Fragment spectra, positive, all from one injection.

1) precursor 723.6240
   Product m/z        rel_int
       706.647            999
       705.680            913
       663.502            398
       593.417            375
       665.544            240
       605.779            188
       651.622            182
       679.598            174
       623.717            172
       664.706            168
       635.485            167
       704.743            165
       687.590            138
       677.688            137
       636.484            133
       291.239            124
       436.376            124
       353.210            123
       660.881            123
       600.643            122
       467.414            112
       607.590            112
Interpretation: Ion formula probably C43H83N2O6+. This ion alone may not settle the call. Retention time: 1473 s.

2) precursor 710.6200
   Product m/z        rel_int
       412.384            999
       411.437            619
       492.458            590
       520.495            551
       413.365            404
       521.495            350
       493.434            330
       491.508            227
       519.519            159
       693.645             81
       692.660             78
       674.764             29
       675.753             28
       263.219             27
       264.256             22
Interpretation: Ion formula probably C43H82NO6+. The selected precursor is its M+2 isotope peak. Retention time: 1477 s.

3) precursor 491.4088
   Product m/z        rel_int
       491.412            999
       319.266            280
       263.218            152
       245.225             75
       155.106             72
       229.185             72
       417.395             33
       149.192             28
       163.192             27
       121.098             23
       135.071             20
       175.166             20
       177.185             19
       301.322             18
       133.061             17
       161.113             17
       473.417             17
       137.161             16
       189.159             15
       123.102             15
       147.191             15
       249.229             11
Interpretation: Ion formula probably C31H55O4+. Retention time: 1477 s.

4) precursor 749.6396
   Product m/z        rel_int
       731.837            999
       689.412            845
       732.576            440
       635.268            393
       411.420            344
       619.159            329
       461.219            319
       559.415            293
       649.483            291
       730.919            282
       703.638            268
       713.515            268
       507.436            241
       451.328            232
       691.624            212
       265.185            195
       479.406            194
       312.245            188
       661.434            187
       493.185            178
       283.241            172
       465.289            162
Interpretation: Ion formula probably C45H85N2O6+. This ion alone may not settle the call. Retention time: 1478 s.

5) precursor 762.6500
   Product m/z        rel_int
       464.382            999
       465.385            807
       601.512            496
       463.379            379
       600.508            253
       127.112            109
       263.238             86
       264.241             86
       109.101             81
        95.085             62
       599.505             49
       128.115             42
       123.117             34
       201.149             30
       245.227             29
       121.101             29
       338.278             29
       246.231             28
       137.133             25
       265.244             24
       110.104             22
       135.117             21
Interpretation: Ion formula probably C47H86NO6+. The selected precursor is its M+2 isotope peak. Retention time: 1492 s.

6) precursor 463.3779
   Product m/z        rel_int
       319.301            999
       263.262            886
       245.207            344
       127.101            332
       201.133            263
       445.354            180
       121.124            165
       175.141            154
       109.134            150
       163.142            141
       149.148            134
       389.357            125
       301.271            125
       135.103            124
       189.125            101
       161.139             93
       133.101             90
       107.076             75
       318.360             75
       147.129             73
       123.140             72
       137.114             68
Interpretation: Ion formula probably C29H51O4+. Retention time: 1495 s.

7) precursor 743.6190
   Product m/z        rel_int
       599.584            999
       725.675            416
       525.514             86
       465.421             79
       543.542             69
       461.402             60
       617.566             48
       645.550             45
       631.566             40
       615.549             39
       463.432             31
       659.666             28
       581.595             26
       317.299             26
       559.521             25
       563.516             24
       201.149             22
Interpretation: Ion formula probably C47H83O6+. A better scan would help confirm this. Much of the strong signal is not assigned to this ion. Retention time: 1498 s.

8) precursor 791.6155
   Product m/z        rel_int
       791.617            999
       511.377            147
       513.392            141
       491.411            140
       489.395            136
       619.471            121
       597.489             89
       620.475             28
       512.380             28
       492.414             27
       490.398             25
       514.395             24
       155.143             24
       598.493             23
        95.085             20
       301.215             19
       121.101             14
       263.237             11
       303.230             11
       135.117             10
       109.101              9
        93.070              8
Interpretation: Ion formula probably C49H84NaO6+. Retention time: 1502 s.
Peaks:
- 791.617: precursor
- 619.471: C39H64NaO4+ (loss of C10H20O2)
- 491.411: C31H55O4+
- 489.395: C31H53O4+
- 303.230: C18H32NaO2+
- 301.215: C18H30NaO2+
- 263.237: C18H31O+
- 155.143: C10H19O+
- 135.117: C10H15+
- 121.101: C9H13+
- 109.101: C8H13+
- 95.085: C7H11+
- 93.070: C7H9+

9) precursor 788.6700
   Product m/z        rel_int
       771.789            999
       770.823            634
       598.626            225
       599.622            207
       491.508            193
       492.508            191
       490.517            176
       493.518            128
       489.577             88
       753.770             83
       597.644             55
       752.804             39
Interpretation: Ion formula probably C49H88NO6+. The selected precursor is its M+2 isotope peak. Retention time: 1503 s.

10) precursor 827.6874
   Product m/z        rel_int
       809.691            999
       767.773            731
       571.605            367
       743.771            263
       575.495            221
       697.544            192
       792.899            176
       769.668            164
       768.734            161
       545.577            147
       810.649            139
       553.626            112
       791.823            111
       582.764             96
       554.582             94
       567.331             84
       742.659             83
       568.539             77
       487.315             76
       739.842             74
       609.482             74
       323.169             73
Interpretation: Ion formula probably C51H91N2O6+. This ion alone may not settle the call. Retention time: 1504 s.

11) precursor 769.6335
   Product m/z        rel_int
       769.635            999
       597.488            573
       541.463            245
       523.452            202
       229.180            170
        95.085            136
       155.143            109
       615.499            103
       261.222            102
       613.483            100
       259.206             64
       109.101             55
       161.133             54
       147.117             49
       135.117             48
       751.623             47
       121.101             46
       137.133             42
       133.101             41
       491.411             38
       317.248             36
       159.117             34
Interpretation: Ion formula probably C49H85O6+. Retention time: 1504 s.
Peaks:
- 769.635: precursor
- 751.623: C49H83O5+ (loss of H2O)
- 615.499: C39H67O5+ (loss of C10H18O)
- 613.483: C39H65O5+ (loss of C10H20O)
- 597.488: C39H65O4+ (loss of C10H20O2)
- 541.463: C36H61O3+
- 523.452: C36H59O2+
- 491.411: C31H55O4+
- 317.248: C21H33O2+
- 261.222: C18H29O+
- 259.206: C18H27O+
- 229.180: C13H25O3+
- 161.133: C12H17+
- 159.117: C12H15+
- 155.143: C10H19O+
- 147.117: C11H15+
- 137.133: C10H17+
- 135.117: C10H15+
- 133.101: C10H13+
- 121.101: C9H13+
- 109.101: C8H13+
- 95.085: C7H11+

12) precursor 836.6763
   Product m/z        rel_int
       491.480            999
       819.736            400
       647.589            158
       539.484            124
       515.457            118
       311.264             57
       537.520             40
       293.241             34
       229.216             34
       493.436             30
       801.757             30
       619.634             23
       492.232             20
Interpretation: Ion formula probably C53H90NO6+. Retention time: 1509 s.

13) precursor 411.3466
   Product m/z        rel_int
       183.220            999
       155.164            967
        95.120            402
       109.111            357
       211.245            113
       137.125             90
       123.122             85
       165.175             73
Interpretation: Composition C25H47O4+; not identified further. A better scan would help confirm this. Retention time: 1518 s.

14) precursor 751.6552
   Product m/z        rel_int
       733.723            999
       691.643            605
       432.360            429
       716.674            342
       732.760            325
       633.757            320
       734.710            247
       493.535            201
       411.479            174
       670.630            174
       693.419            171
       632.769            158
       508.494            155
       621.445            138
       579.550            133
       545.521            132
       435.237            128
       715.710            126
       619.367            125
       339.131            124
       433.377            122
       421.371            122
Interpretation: Ion formula probably C45H87N2O6+. This ion alone may not settle the call. Retention time: 1518 s.

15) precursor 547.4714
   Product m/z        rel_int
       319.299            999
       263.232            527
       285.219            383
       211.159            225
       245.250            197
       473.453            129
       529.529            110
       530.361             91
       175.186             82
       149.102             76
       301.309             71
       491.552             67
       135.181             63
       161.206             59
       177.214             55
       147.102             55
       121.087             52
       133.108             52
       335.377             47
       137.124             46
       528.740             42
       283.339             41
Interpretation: Ion formula probably C35H63O4+. Retention time: 1526 s.

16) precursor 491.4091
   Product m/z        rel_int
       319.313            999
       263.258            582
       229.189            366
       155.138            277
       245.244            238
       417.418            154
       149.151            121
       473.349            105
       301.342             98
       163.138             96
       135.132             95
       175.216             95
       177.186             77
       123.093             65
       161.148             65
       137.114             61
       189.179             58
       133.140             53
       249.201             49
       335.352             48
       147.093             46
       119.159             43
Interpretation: Composition C31H55O4+; not identified further. A better scan would help confirm this. Retention time: 1526 s.

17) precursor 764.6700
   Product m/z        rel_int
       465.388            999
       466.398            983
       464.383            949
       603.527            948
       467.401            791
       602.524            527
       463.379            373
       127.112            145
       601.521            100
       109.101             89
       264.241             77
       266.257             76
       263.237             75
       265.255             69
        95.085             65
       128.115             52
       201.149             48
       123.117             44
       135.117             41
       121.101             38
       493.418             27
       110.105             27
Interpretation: By mass alone: 127.112 C8H15O+, 109.101 C8H13+, 95.085 C7H11+. Retention time: 1529 s.

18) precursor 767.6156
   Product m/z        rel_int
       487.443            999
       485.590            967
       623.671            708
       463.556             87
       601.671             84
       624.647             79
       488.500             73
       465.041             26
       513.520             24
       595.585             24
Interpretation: Composition C47H84NaO6+; not identified further. A better scan would help confirm this. Retention time: 1530 s.

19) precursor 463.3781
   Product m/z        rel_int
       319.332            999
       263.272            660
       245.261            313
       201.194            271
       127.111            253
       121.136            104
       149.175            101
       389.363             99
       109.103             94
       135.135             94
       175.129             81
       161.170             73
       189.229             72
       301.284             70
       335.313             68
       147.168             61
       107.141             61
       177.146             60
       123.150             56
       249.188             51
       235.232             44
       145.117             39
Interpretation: Composition C29H51O4+; not identified further. A better scan would help confirm this. Retention time: 1532 s.

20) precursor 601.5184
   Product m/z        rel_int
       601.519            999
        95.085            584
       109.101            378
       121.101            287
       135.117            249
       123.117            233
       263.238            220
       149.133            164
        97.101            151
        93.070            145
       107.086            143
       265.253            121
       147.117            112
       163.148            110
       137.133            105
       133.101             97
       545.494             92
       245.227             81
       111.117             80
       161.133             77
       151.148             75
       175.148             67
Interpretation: Ion formula probably C39H69O4+. Estimated probability 0.85. Retention time: 1534 s.
Peaks:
- 601.519: precursor
- 545.494: C36H65O3+ (loss of C3H4O)
- 265.253: C18H33O+
- 263.238: C18H31O+
- 245.227: C18H29+
- 175.148: C13H19+
- 163.148: C12H19+
- 161.133: C12H17+
- 151.148: C11H19+
- 149.133: C11H17+
- 147.117: C11H15+
- 137.133: C10H17+
- 135.117: C10H15+
- 133.101: C10H13+
- 123.117: C9H15+
- 121.101: C9H13+
- 111.117: C8H15+
- 109.101: C8H13+
- 107.086: C8H11+
- 97.101: C7H13+
- 95.085: C7H11+
- 93.070: C7H9+

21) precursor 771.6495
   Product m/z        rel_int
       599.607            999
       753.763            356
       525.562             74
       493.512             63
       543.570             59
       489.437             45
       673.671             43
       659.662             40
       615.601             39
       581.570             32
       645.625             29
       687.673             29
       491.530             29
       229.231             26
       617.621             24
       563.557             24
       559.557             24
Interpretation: Ion formula probably C49H87O6+. A better scan would help confirm this. Retention time: 1538 s.

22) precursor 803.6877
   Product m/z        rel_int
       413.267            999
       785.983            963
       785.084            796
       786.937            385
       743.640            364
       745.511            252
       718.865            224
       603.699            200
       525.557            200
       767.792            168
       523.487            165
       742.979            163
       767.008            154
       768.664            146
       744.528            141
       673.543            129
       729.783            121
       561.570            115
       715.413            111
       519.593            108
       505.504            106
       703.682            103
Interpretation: Ion formula probably C49H91N2O6+. This ion alone may not settle the call. Retention time: 1541 s.

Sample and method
Organism or sample type: Homo sapiens
Mass spectrometer: LTQ Velos ETD
Material: blood plasma
Method: LC-MS/MS lipidomics positive mode
Clinical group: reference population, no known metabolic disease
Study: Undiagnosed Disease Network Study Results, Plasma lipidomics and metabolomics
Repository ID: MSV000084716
